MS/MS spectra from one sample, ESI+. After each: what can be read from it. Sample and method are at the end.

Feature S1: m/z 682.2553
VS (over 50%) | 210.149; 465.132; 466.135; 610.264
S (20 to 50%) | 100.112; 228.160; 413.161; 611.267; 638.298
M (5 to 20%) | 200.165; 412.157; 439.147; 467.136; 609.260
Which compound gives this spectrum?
Fragments with one fitting formula: 100.112 C6H14N+. Observed at 9.5 min.

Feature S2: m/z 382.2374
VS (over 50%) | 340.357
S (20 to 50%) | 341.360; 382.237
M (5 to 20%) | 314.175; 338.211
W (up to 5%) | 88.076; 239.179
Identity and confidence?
Tentative composition C24H32NO3+. Much of the strong signal is not assigned to this ion. Observed at 9.8 min.

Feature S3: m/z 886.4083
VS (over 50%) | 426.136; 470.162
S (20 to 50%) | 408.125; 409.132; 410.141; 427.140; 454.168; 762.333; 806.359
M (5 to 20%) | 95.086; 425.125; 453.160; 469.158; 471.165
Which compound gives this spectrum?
Fragments with one fitting formula: 95.086 C7H11+. Observed at 9.9 min.

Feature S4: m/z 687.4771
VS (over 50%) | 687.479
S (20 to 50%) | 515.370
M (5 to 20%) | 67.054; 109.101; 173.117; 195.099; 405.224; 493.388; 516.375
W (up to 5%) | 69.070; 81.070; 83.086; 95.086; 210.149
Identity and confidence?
Tentative composition C39H68NaO8+. Observed at 9.9 min.
Peak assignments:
- 687.479 precursor
- 515.370 C30H52NaO5+
- 405.224 C21H34NaO6+
- 195.099 C9H16NaO3+
- 173.117 C9H17O3+
- 109.101 C8H13+
- 95.086 C7H11+
- 83.086 C6H11+
- 81.070 C6H9+
- 69.070 C5H9+
- 67.054 C5H7+

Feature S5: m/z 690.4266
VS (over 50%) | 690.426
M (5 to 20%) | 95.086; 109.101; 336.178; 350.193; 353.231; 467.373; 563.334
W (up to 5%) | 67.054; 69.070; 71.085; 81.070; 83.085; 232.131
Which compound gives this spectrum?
Fragments with one fitting formula: 109.101 C8H13+, 95.086 C7H11+, 83.085 C6H11+, 81.070 C6H9+, 71.085 C5H11+, 69.070 C5H9+, 67.054 C5H7+. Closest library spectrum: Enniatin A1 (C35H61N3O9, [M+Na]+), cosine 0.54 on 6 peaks; too weak to name it. Observed at 9.9 min.

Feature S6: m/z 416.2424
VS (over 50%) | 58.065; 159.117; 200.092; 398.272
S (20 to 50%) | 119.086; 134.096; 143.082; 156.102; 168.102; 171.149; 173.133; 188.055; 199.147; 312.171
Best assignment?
Ion C24H34NO5+, likely [M+H]+ of C24H33NO5; structure open. This scan alone may not settle the call. Observed at 10.2 min.
Peak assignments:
- 200.092 C9H14NO4+
- 188.055 C7H10NO5+
- 173.133 C13H17+
- 168.102 C9H14NO2+
- 159.117 C12H15+
- 156.102 C8H14NO2+
- 134.096 C9H12N+
- 119.086 C9H11+
- 58.065 C3H8N+

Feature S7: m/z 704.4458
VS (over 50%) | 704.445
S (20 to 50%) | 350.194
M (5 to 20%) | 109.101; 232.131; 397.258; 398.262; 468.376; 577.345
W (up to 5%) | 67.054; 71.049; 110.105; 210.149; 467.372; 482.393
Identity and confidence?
Tentatively Enniatin A2, CCC(C)C1C(=O)OC(C(C)C)C(=O)N(C)C(C(C)CC)C(=O)OC(C(C)C)C(=O)N(C)C(CC(C)C)C(=O)OC(C(C)C)C(=O)N1C or a related isomer (C36H63N3O9, [M+Na]+). Likely class: Peptidomimetics. Observed at 10.2 min.
Peak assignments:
- 704.445 precursor
- 577.345 C29H50N2NaO8+
- 482.393 C25H53N3NaO4+
- 468.376 C24H51N3NaO4+
- 398.262 C18H37N3NaO5+
- 397.258 C22H37O6+
- 350.194 C17H29NNaO5+
- 232.131 C12H19NNaO2+
- 210.149 C12H20NO2+
- 109.101 C8H13+
- 71.049 C4H7O+
- 67.054 C5H7+

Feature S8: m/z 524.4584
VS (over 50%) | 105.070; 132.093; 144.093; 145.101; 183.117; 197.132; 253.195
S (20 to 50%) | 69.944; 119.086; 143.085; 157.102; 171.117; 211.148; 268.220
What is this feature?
Fragments with one fitting formula: 171.117 C13H15+, 157.102 C12H13+, 145.101 C11H13+, 143.085 C11H11+, 119.086 C9H11+, 105.070 C8H9+. Observed at 11.2 min.

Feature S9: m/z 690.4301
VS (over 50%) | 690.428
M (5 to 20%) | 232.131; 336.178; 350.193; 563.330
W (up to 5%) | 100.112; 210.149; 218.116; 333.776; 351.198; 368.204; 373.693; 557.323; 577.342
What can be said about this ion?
Ion C35H61N3NaO9+, likely [M+Na]+ of C35H61N3O9; structure open. Likely class: Peptidomimetics. Observed at 11.3 min.
Peak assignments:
- 690.428 precursor
- 563.330 C28H48N2NaO8+
- 232.131 C12H19NNaO2+
- 218.116 C11H17NNaO2+
- 210.149 C12H20NO2+
- 100.112 C6H14N+
Ranked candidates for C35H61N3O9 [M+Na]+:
- Enniatin A1, CCC(C)C1C(=O)OC(C(C)C)C(=O)N(C)C(C(C)CC)C(=O)OC(C(C)C)C(=O)N(C)C(C(C)C)C(=O)OC(C(C)C)C(=O)N1C (0.33)
- CCC(C)C1OC(=O)C(C(C)C)N(C)C(=O)C(C(C)C)OC(=O)C(CC(C)C)N(C)C(=O)C(C(C)C)OC(=O)C(C(C)C)N(C)C1=O (0.08)
- CCC(C)C1C(=O)OC(C(C)C)C(=O)N(C)C(CC(C)C)C(=O)OC(C(C)C)C(=O)N(C)C(C(C)C)C(=O)OC(C(C)C)C(=O)N1C (0.06)
- Enniatin E, CCC(C)C1C(=O)OC(C(C)C)C(=O)N(C)C(C(C)C)C(=O)OC(C(C)C)C(=O)N(C)C(CC(C)C)C(=O)OC(C(C)C)C(=O)N1C (0.05)
- other (0.48)

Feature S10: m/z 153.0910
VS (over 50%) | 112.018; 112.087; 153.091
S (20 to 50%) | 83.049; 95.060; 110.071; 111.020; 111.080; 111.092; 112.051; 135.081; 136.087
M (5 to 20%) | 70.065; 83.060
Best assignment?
Mass differences fit H2O to 135.081, C2H2O to 111.080. Fragments with one fitting formula: 136.087 C7H10N3+, 135.081 C9H11O+, 112.087 C5H10N3+, 112.051 C4H6N3O+, 111.092 C6H11N2+, 110.071 C5H8N3+, 95.060 C5H7N2+, 83.060 C4H7N2+, 83.049 C5H7O+. Commonly read as 110.071 (histidine immonium), though other structures fit. Observed at 11.3 min.

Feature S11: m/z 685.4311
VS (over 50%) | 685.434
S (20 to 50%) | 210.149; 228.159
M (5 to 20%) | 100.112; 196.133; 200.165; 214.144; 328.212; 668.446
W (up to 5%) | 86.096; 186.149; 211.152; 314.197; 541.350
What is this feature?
Fragments with one fitting formula: 100.112 C6H14N+, 86.096 C5H12N+. Observed at 11.4 min.

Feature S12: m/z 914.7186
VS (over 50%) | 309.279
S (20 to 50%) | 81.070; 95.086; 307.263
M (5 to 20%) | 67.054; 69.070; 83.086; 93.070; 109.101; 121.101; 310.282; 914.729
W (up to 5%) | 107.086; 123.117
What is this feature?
Fragments with one fitting formula: 121.101 C9H13+, 109.101 C8H13+, 95.086 C7H11+, 93.070 C7H9+, 83.086 C6H11+, 81.070 C6H9+, 69.070 C5H9+, 67.054 C5H7+. Observed at 11.6 min.

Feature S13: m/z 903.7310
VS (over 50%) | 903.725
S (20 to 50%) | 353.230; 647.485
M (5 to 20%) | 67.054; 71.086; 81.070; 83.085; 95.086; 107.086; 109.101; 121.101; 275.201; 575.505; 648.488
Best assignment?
Fragments with one fitting formula: 121.101 C9H13+, 109.101 C8H13+, 107.086 C8H11+, 95.086 C7H11+, 83.085 C6H11+, 81.070 C6H9+, 71.086 C5H11+, 67.054 C5H7+. Observed at 11.8 min.

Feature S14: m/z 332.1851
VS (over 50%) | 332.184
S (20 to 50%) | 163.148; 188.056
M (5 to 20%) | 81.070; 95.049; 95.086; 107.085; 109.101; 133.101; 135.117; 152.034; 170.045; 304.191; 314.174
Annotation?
Ion formula C19H26NO4+; adduct and structure open. Observed at 11.9 min.
Peak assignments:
- 332.184 precursor
- 314.174 C19H24NO3+ (H2O lost)
- 304.191 C18H26NO3+ (CO lost)
- 170.045 C7H8NO4+
- 163.148 C12H19+
- 152.034 C7H6NO3+
- 135.117 C10H15+
- 133.101 C10H13+
- 109.101 C8H13+
- 107.085 C8H11+
- 95.086 C7H11+
- 95.049 C6H7O+
- 81.070 C6H9+

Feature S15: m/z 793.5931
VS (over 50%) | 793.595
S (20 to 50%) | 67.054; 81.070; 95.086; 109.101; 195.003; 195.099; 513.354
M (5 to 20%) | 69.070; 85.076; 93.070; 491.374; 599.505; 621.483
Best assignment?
Tentative composition C48H82NaO7+. Observed at 12.0 min.
Peak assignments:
- 793.595 precursor
- 599.505 C39H67O4+
- 513.354 C30H50NaO5+
- 491.374 C30H51O5+
- 195.099 C9H16NaO3+
- 109.101 C8H13+
- 95.086 C7H11+
- 93.070 C7H9+
- 81.070 C6H9+
- 69.070 C5H9+
- 67.054 C5H7+

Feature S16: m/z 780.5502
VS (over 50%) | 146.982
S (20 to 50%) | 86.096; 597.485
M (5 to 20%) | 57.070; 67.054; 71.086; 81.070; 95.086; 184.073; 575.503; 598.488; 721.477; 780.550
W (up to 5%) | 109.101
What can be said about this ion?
Ion C42H80NNaO8P+, likely [M+Na]+ of C42H80NO8P; structure open. Likely class: Glycerophospholipids. Observed at 12.1 min.
Peak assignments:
- 780.550 precursor
- 721.477 C39H71NaO8P+ (C3H9N lost)
- 146.982 C2H5NaO4P+
- 109.101 C8H13+
- 95.086 C7H11+
- 86.096 C5H12N+
- 81.070 C6H9+
- 71.086 C5H11+
- 67.054 C5H7+
- 57.070 C4H9+

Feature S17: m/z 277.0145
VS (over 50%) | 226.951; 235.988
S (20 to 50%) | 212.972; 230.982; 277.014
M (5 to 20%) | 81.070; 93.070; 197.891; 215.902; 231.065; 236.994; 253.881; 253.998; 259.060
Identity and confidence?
Likely inorganic or metal-containing ion. Observed at 12.3 min.

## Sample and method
Source: Alternaria
Mass spectrometer: Q Exactive
Preparation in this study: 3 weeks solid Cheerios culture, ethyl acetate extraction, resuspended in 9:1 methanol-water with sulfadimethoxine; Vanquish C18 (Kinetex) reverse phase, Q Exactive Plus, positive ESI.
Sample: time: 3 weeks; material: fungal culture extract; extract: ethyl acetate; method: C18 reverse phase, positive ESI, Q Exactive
Dataset: Chemical and Genetic Fungal Diversity
